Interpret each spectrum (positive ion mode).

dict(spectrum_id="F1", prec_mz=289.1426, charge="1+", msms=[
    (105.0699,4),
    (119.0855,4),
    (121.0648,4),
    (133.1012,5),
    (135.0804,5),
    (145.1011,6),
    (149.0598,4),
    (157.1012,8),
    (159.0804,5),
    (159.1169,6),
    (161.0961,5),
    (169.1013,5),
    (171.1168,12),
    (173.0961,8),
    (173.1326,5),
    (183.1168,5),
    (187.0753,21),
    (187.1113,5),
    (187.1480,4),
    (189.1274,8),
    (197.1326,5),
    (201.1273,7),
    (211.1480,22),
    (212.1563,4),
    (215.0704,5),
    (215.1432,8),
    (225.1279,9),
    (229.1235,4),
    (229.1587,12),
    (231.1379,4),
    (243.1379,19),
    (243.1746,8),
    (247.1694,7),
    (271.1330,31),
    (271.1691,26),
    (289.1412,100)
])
Precursor loses H2O to 271.1330, CH2O2 to 243.1379, C2H2O3 to 215.1432, C5H8O4 to 157.1012. Small ions: 171.1168 C13H15+, 169.1013 C13H13+, 157.1012 C12H13+, 135.0804 C9H11O+, 121.0648 C8H9O+, 119.0855 C9H11+, 105.0699 C8H9+. Elutes at 208 s.

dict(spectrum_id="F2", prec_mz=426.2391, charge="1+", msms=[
    (86.0965,61,"C5H12N+"),
    (120.0808,100,"C8H10N+"),
    (166.0864,3),
    (233.1649,51,"C14H21N2O+"),
    (261.1603,10,"C15H21N2O2+"),
    (267.1492,8,"C17H19N2O+"),
    (279.1705,3),
    (295.1450,2)
])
[M+H]+ of C24H31N3O4; a weak lead is Leu-Phe-Phe, CC(C)CC(N)C(=O)NC(Cc1ccccc1)C(=O)NC(Cc1ccccc1)C(=O)O or something close to it. Class: Polypeptides. Estimated probability 0.53. Elutes at 218 s.
Ranked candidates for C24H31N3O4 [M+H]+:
  Phe-Leu-Phe, CC(C)CC(NC(=O)C(N)Cc1ccccc1)C(=O)NC(Cc1ccccc1)C(=O)O, p=0.25
  Leu-Phe-Phe, CC(C)CC(N)C(=O)NC(Cc1ccccc1)C(=O)NC(Cc1ccccc1)C(=O)O, p=0.14
  Phe-Phe-Leu, CC(C)CC(NC(=O)C(Cc1ccccc1)NC(=O)C(N)Cc1ccccc1)C(=O)O, p=0.04
  Phe-Ile-Phe, CCC(C)C(NC(=O)C(N)Cc1ccccc1)C(=O)NC(Cc1ccccc1)C(=O)O, p=0.03
  something else, p=0.54

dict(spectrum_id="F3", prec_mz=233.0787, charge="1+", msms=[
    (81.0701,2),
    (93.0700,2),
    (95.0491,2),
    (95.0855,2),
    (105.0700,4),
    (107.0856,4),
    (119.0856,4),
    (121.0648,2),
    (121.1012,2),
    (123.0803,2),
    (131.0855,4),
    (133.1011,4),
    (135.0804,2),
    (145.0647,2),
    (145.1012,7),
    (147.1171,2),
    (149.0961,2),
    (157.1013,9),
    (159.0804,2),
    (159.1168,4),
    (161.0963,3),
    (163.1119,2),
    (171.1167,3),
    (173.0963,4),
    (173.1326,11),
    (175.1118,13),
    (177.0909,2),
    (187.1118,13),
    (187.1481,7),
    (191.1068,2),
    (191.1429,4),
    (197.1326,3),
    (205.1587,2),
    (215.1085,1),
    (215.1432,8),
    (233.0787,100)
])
Best ion formula, uncertain: C11H14NaO4+. Elutes at 205 s.

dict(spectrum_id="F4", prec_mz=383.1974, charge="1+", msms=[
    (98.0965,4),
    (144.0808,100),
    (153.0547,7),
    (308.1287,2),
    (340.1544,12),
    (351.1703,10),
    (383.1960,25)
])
Tentative formulas, best first: C22H27N2O4+ 0.55. Top candidate: [M+H]+ of C22H26N2O4. If C22H27N2O4+: assigned ions: 351.1703 C21H23N2O3+, 340.1544 C20H22NO4+, 153.0547 C8H9O3+, 144.0808 C10H10N+, 98.0965 C6H12N+. Elutes at 215 s.

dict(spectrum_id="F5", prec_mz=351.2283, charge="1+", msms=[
    (57.0340,6,"C3H5O+"),
    (106.0651,1,"C7H8N+"),
    (114.1277,1,"C7H16N+"),
    (148.0756,3,"C9H10NO+"),
    (152.0704,1),
    (162.0914,5,"C10H12NO+"),
    (166.0863,8,"C9H12NO2+"),
    (176.1433,2,"C12H18N+"),
    (180.1024,1,"C10H14NO2+"),
    (208.0970,2,"C11H14NO3+"),
    (218.1541,9,"C14H20NO+"),
    (220.0969,2,"C12H14NO3+"),
    (222.1125,10,"C12H16NO3+"),
    (236.1310,1),
    (236.1645,15,"C14H22NO2+"),
    (237.1241,1,"C12H17N2O3+"),
    (278.1750,1,"C16H24NO3+ loss of C3H7NO"),
    (292.1907,7,"C17H26NO3+ loss of C2H5NO"),
    (316.1902,1),
    (351.2280,100,"precursor")
])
Best ion formula, uncertain: C19H31N2O4+. Estimated probability 0.55. Elutes at 222 s.

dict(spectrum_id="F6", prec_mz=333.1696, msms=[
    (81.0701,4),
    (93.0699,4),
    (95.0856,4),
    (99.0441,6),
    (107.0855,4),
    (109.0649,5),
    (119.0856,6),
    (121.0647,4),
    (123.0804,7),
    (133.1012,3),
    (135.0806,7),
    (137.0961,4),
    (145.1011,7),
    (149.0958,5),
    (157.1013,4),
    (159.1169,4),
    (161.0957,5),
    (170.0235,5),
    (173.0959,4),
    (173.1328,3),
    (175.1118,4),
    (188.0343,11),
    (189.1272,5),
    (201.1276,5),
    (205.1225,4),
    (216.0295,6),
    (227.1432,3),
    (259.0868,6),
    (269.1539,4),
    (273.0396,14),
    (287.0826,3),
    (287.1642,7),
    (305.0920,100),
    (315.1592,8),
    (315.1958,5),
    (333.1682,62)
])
Best ion formula, uncertain: C19H25O5+. Elutes at 204 s.

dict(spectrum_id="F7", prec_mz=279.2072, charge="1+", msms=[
    (69.0702,4,"C5H9+"),
    (70.0655,7,"C4H8N+"),
    (81.0700,5,"C6H9+"),
    (83.0494,3,"C5H7O+"),
    (86.0965,27,"C5H12N+"),
    (93.0700,4,"C7H9+"),
    (95.0858,6,"C7H11+"),
    (99.0439,3,"C5H7O2+"),
    (107.0853,5,"C8H11+"),
    (109.0649,4,"C7H9O+"),
    (119.0854,4,"C9H11+"),
    (120.0808,19,"C8H10N+"),
    (121.1012,4),
    (123.0802,5,"C8H11O+"),
    (125.0963,5,"C8H13O+"),
    (133.1010,3),
    (135.0803,4,"C9H11O+"),
    (145.1017,4),
    (147.0803,3,"C10H11O+"),
    (149.0962,4,"C10H13O+"),
    (159.1163,5),
    (163.1116,4,"C11H15O+"),
    (164.1431,3,"C11H18N+"),
    (173.0961,4),
    (173.1320,4),
    (201.1272,3,"C14H17O+ loss of C2H10N2O"),
    (202.1587,12,"C14H20N+ loss of C2H7NO2"),
    (215.1437,4,"C15H19O+ loss of CH8N2O"),
    (219.1386,4,"C14H19O2+ loss of C2H8N2"),
    (219.1858,31,"C14H23N2+ loss of C2H4O2"),
    (233.1524,4),
    (244.1700,7,"C16H22NO+ loss of H2O + NH3"),
    (261.1026,62),
    (261.1447,8),
    (262.1801,8,"C16H24NO2+ loss of NH3"),
    (279.2065,100,"precursor")
])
Best ion formula, uncertain: C16H27N2O2+. This scan alone may not settle the call. Estimated probability 0.77. Elutes at 208 s.

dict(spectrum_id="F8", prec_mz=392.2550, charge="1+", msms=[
    (86.0965,100,"C5H12N+"),
    (120.0807,7,"C8H10N+"),
    (122.0713,4,"C6H8N3+"),
    (166.0862,4),
    (199.1804,48,"C11H23N2O+"),
    (227.1754,11,"C12H23N2O2+"),
    (279.1702,3)
])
[M+H]+ of C21H33N3O4; a weak lead is Leu-Leu-Phe, CC(C)CC(N)C(=O)NC(CC(C)C)C(=O)NC(Cc1ccccc1)C(=O)O or something close to it. Class: Polypeptides. Estimated probability 0.52. Elutes at 204 s.
Ranked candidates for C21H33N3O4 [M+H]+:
  Leu-Leu-Phe, CC(C)CC(N)C(=O)NC(CC(C)C)C(=O)NC(Cc1ccccc1)C(=O)O, p=0.21
  Ile-Leu-Phe, CCC(C)C(N)C(=O)NC(CC(C)C)C(=O)NC(Cc1ccccc1)C(=O)O, p=0.05
  Leu-Ile-Phe, CCC(C)C(NC(=O)C(N)CC(C)C)C(=O)NC(Cc1ccccc1)C(=O)O, p=0.05
  Ile-Ile-Phe, CCC(C)C(N)C(=O)NC(C(=O)NC(Cc1ccccc1)C(=O)O)C(C)CC, p=0.04
  something else, p=0.65

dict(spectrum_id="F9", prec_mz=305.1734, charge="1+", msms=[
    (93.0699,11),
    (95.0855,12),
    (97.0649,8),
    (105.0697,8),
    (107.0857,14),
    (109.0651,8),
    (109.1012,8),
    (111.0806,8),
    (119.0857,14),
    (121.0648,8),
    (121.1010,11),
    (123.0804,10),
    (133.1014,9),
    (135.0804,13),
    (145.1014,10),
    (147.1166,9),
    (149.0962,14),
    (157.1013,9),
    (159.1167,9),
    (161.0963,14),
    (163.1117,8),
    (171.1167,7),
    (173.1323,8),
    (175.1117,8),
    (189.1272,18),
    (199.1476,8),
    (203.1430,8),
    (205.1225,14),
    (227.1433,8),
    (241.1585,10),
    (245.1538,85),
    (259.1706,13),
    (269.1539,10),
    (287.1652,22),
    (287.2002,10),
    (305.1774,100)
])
Precursor loses CH2O2 + H2O to 241.1585. Small ions: 171.1167 C13H15+, 163.1117 C11H15O+, 157.1013 C12H13+, 149.0962 C10H13O+, 135.0804 C9H11O+, 123.0804 C8H11O+, 121.0648 C8H9O+, 119.0857 C9H11+, 111.0806 C7H11O+, 109.1012 C8H13+, 109.0651 C7H9O+, 107.0857 C8H11+, 105.0697 C8H9+, 97.0649 C6H9O+, 95.0855 C7H11+, 93.0699 C7H9+. Elutes at 224 s.

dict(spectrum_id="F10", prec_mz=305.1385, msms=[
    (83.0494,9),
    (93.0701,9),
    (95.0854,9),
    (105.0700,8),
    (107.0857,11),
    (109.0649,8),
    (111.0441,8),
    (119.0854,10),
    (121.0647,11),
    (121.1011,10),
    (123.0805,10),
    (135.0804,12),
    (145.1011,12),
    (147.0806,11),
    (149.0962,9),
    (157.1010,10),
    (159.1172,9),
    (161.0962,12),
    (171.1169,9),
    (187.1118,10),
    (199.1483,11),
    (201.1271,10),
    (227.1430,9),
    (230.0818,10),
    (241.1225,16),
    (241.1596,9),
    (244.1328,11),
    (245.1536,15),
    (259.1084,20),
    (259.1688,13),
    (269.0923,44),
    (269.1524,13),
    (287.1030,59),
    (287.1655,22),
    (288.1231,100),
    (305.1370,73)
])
Best ion formula, uncertain: C17H21O5+. Some main peaks are unassigned, so the spectrum may be mixed. Elutes at 202 s.

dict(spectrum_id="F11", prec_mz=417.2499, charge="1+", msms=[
    (72.0812,17,"C4H10N+"),
    (86.0965,8,"C5H12N+"),
    (95.0855,8,"C7H11+"),
    (105.0699,5,"C8H9+"),
    (109.0650,7,"C7H9O+"),
    (111.0803,5,"C7H11O+"),
    (121.0648,6,"C8H9O+"),
    (123.0807,5,"C8H11O+"),
    (127.0864,7,"C6H11N2O+"),
    (130.0651,40,"C9H8N+"),
    (132.0808,13,"C9H10N+"),
    (133.1013,5),
    (135.0804,9,"C9H11O+"),
    (137.0963,5,"C9H13O+"),
    (144.0808,8,"C10H10N+"),
    (145.1013,6),
    (149.0601,5,"C9H9O2+"),
    (151.0755,5,"C9H11O2+"),
    (159.0918,74,"C10H11N2+"),
    (161.0962,5),
    (167.0701,8,"C9H11O3+"),
    (170.0600,36,"C11H8NO+"),
    (173.0958,5,"C12H13O+"),
    (184.1122,5,"C13H14N+"),
    (186.1277,37,"C13H16N+"),
    (187.0870,27,"C11H11N2O+"),
    (196.1117,13,"C14H14N+"),
    (213.1394,25,"C14H17N2+"),
    (231.1711,7,"C11H23N2O3+"),
    (241.1337,54,"C15H17N2O+"),
    (258.1602,100,"C15H20N3O+"),
    (269.1275,12),
    (286.1550,35,"C16H20N3O2+"),
    (353.2107,8),
    (371.2225,5),
    (399.2190,10)
])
[M+H]+ of C22H32N4O4; a weak lead is CCC(C)C(NC(=O)C(NC(=O)C(N)Cc1c[nH]c2ccccc12)C(C)C)C(=O)O or something close to it. Estimated probability 0.52. Elutes at 210 s.
Ranked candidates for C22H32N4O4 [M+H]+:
  CCC(C)C(NC(=O)C(NC(=O)C(N)Cc1c[nH]c2ccccc12)C(C)C)C(=O)O, p=0.37
  CC(C)CC(NC(=O)C(NC(=O)C(N)Cc1c[nH]c2ccccc12)C(C)C)C(=O)O, p=0.17
  something else, p=0.46

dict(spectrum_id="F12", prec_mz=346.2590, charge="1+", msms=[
    (60.0449,87,"C2H6NO+"),
    (67.0546,2),
    (71.0496,2),
    (71.0858,3),
    (81.0700,4),
    (83.0857,3),
    (95.0855,8,"C7H11+"),
    (97.1012,3),
    (99.0803,5,"C6H11O+"),
    (107.0859,2),
    (109.1013,5,"C8H13+"),
    (125.0964,3),
    (130.1227,42,"C7H16NO+"),
    (133.1012,2),
    (139.1113,3),
    (142.1225,8,"C8H16NO+"),
    (144.0443,8),
    (154.1228,4),
    (155.1067,3),
    (160.1331,10,"C8H18NO2+"),
    (164.0706,68,"C9H10NO2+"),
    (172.1331,4,"C9H18NO2+"),
    (173.1172,8),
    (183.0917,100),
    (184.1335,5,"C10H18NO2+"),
    (196.1331,6),
    (202.1436,3),
    (211.1326,11),
    (214.1437,4),
    (268.2267,4,"C16H30NO2+ loss of C2H6O3"),
    (293.2109,6,"C18H29O3+ loss of 2 H2O + NH3"),
    (310.2406,5),
    (314.1293,2),
    (328.1559,4),
    (328.1918,3),
    (328.2510,15)
])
Likely formula C18H35NO5 ([M+H]+, ion C18H36NO5+). This scan alone may not settle the call. Estimated probability 0.85. Elutes at 221 s.

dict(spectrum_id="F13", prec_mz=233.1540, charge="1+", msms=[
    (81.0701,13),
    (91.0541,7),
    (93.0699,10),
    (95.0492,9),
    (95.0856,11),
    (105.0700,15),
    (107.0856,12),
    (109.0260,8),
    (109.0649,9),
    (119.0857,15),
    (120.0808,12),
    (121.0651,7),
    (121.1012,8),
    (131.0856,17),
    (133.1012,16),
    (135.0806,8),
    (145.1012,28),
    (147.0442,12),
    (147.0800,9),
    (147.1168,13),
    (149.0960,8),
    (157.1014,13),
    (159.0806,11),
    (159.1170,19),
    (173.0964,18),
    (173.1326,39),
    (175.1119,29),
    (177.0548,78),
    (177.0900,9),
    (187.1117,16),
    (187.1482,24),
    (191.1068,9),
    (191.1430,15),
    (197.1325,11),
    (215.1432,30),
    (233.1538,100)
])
Precursor loses H2O to 215.1432, C2H2O to 191.1430, CH2O2 to 187.1482, C2H6O to 187.1117. Small ions: 157.1014 C12H13+, 149.0960 C10H13O+, 147.0800 C10H11O+, 135.0806 C9H11O+, 131.0856 C10H11+, 121.0651 C8H9O+, 119.0857 C9H11+, 109.0649 C7H9O+, 107.0856 C8H11+, 105.0700 C8H9+, 95.0856 C7H11+, 95.0492 C6H7O+, 93.0699 C7H9+, 91.0541 C7H7+, 81.0701 C6H9+. Elutes at 221 s.

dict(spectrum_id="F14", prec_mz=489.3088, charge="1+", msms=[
    (70.0654,89,"C4H8N+"),
    (86.0965,38,"C5H12N+"),
    (109.0648,2),
    (116.0707,4),
    (120.0808,21,"C8H10N+"),
    (159.0919,2),
    (171.1163,3),
    (172.1155,3),
    (183.1491,6,"C10H19N2O+"),
    (199.1808,5,"C11H23N2O+"),
    (211.1450,3),
    (217.1377,7),
    (227.1754,3),
    (229.1548,100,"C11H21N2O3+"),
    (233.1649,12,"C14H21N2O+"),
    (256.1519,2),
    (257.1528,3),
    (261.1598,6,"C15H21N2O2+"),
    (263.1394,19,"C14H19N2O3+"),
    (272.1761,4),
    (273.1788,6)
])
Likely formula C26H40N4O5 ([M+H]+, ion C26H41N4O5+). Class: Polypeptides. Estimated probability 0.89. Elutes at 214 s.

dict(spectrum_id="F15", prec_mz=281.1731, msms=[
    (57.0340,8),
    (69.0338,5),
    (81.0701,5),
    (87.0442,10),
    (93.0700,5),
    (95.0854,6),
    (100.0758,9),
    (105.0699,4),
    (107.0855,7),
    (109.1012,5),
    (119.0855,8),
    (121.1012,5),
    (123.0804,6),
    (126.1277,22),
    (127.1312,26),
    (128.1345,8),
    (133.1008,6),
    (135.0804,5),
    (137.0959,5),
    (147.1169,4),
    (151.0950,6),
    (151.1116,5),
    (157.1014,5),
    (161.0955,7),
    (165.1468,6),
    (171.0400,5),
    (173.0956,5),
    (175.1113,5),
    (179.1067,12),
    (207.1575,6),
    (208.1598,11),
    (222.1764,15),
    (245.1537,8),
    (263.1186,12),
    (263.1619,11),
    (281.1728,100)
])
Precursor loses H2O to 263.1619. Small ions: 151.1116 C10H15O+, 137.0959 C9H13O+, 135.0804 C9H11O+, 126.1277 C8H16N+, 123.0804 C8H11O+, 119.0855 C9H11+, 109.1012 C8H13+, 107.0855 C8H11+, 105.0699 C8H9+, 100.0758 C5H10NO+, 95.0854 C7H11+, 93.0700 C7H9+, 87.0442 C4H7O2+, 81.0701 C6H9+, 69.0338 C4H5O+, 57.0340 C3H5O+. Elutes at 213 s.

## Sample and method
Source given for the study: environmental samples
MS platform: Q Exactive
Method: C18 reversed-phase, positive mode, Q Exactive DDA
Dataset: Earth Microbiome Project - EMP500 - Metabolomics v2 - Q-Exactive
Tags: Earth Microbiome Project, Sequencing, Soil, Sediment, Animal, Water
